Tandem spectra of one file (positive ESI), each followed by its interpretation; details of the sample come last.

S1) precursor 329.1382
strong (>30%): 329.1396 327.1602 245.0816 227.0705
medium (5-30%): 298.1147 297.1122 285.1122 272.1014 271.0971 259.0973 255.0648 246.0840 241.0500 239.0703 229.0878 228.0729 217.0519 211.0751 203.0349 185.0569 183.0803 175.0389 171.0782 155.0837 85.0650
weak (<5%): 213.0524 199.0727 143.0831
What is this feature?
Best ion formula, uncertain: C19H21O5+. A better scan would help confirm this. Retention time: 5.9 min.

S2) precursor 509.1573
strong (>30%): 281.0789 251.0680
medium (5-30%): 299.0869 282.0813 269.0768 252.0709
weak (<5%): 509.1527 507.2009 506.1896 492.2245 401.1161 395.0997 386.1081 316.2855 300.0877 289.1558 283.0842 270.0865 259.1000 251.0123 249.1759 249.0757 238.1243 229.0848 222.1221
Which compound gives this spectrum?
Best ion formula, uncertain: C29H26NaO7+. A better scan would help confirm this. Retention time: 5.9 min.
Peak assignments: m/z 251.0680 C16H11O3+ | m/z 269.0768 C14H14NaO4+ | m/z 281.0789 C17H13O4+ | m/z 299.0869 C15H16NaO5+ | m/z 509.1527 precursor

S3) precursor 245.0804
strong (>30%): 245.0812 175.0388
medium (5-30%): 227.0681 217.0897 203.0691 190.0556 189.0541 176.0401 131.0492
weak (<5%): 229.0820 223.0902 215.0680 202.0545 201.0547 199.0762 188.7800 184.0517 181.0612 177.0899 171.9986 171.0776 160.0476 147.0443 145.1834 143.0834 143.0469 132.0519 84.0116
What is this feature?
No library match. Tentative formulas, best first: C14H13O4+ (score 0.92, explains 38%). Top candidate: [M+H]+ of C14H12O4. If C14H13O4+: peaks explained: 203.0691 C12H11O3+, 189.0541 C11H9O3+, 175.0388 C10H7O3+, 147.0443 C9H7O2+, 131.0492 C9H7O+. Losses from the precursor: C2H2O to 203.0691. Retention time: 5.9 min.

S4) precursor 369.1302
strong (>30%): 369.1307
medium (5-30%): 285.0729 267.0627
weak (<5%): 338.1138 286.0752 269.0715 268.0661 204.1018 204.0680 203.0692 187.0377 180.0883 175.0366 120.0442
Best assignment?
Tentatively CC(C)CC(=O)OC1c2c(ccc3ccc(=O)oc23)OC(C)(C)C1O or a related isomer (C19H22O6, [M+Na]+). Retention time: 5.8 min.
Ranked candidates for C19H22O6 [M+Na]+: CCC(C)C(=O)OC1c2c(ccc3ccc(=O)oc23)OC(C)(C)C1O: 0.08 | CC(C)CC(=O)OC1c2c(ccc3ccc(=O)oc23)OC(C)(C)C1O: 0.04 | CCC(C)C(=O)OC1C(O)c2c(ccc3ccc(=O)oc23)OC1(C)C: 0.04 | something else: 0.84
Peak assignments: m/z 175.0366 C8H8NaO3+ (loss of C11H14O3) | m/z 203.0692 C12H11O3+ (loss of C7H11NaO3) | m/z 285.0729 C14H14NaO5+ (loss of C5H8O) | m/z 369.1307 precursor

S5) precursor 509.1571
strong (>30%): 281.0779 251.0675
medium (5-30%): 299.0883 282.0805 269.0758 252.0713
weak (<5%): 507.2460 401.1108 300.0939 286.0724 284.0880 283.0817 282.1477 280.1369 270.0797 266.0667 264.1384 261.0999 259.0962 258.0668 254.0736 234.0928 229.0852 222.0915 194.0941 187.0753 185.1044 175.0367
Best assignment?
Likely formula C29H26O7 ([M+Na]+, ion C29H26NaO7+). A better scan would help confirm this. Retention time: 5.9 min.
Peak assignments: m/z 251.0675 C14H12NaO3+ | m/z 281.0779 C15H14NaO4+ | m/z 299.0883 C15H16NaO5+

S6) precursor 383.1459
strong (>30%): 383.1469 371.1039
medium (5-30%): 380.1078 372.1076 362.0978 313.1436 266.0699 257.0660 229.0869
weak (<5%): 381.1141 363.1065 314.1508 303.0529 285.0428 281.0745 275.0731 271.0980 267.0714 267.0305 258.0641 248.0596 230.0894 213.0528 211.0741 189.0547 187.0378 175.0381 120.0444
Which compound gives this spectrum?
Best ion formula, uncertain: C20H24NaO6+. A better scan would help confirm this. Retention time: 5.5 min.

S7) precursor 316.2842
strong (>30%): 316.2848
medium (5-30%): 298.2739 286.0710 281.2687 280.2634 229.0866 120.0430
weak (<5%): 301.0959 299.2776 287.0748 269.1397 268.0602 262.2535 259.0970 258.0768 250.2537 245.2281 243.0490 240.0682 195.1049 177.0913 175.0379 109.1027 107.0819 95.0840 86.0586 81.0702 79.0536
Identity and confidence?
Likely formula C18H37NO3 ([M+H]+, ion C18H38NO3+). Retention time: 5.9 min.

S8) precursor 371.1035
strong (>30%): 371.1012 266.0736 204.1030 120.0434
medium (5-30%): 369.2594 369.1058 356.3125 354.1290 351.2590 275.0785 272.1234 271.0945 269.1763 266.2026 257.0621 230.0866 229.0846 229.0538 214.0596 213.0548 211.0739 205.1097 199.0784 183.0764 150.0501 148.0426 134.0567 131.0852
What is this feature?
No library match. No formula scored well. Low-mass fragments fit 131.0852 C10H11+. Retention time: 5.5 min.

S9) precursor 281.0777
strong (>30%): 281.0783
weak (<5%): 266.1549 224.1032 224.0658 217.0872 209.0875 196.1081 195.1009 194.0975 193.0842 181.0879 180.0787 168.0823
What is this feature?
Best ion formula, uncertain: C15H14NaO4+. A better scan would help confirm this. Retention time: 5.7 min.

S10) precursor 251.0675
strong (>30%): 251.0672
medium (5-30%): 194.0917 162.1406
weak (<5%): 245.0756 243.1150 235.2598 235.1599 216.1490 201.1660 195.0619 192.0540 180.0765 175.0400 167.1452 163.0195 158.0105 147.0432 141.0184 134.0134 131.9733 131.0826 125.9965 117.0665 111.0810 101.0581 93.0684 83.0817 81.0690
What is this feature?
The ion is C14H12NaO3+. Another ion of the same compound would help confirm this. Retention time: 5.9 min.

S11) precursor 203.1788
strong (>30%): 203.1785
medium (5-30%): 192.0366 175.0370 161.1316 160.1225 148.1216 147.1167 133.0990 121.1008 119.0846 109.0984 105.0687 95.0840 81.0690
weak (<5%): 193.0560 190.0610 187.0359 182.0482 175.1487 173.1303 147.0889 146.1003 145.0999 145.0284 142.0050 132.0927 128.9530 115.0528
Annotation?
The ion is C15H23+. Retention time: 5.5 min.

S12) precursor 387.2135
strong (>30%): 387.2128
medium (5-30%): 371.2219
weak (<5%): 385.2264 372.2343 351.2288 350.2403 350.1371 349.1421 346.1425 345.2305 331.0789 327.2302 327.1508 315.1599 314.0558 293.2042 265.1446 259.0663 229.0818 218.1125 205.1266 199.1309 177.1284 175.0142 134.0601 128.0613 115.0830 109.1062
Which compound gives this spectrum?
Best ion formula, uncertain: C21H32NaO5+. Retention time: 5.9 min.

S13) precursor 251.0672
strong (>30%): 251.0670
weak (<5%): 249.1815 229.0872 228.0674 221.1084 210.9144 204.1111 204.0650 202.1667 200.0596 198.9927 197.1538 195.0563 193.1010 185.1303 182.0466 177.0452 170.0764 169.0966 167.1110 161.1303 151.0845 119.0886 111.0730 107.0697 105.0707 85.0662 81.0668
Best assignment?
Best ion formula, uncertain: C14H12NaO3+. Possibly formed in the source. Retention time: 5.9 min.

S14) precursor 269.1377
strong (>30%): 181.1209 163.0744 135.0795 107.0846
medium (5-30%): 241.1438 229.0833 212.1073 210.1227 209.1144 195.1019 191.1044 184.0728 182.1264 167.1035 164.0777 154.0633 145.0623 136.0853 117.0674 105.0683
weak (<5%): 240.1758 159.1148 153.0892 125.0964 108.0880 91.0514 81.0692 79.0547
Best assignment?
Best ion formula, uncertain: C14H21O5+. A better scan would help confirm this. Retention time: 5.7 min.
Peak assignments: m/z 107.0846 C8H11+ (loss of C6H10O5) | m/z 125.0964 C8H13O+ (loss of C6H8O4) | m/z 135.0795 C9H11O+ (loss of C5H10O4) | m/z 163.0744 C10H11O2+ (loss of C4H10O3) | m/z 181.1209 C11H17O2+ (loss of C3H4O3)

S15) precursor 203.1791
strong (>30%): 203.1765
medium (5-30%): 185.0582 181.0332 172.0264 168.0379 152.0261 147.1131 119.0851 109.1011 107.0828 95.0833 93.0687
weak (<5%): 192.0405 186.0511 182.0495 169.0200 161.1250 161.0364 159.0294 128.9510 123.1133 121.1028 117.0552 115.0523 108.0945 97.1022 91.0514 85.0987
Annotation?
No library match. No formula scored well. Low-mass fragments fit 119.0851 C9H11+, 109.1011 C8H13+. Retention time: 5.6 min.

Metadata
Sample origin: Citrus sinensis
Instrument: maXis 4G
Preparation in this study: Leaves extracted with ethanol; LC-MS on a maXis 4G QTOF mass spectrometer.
Material: leaf
Extract: ethanol
Method: maXis 4G LC-MS
Dataset: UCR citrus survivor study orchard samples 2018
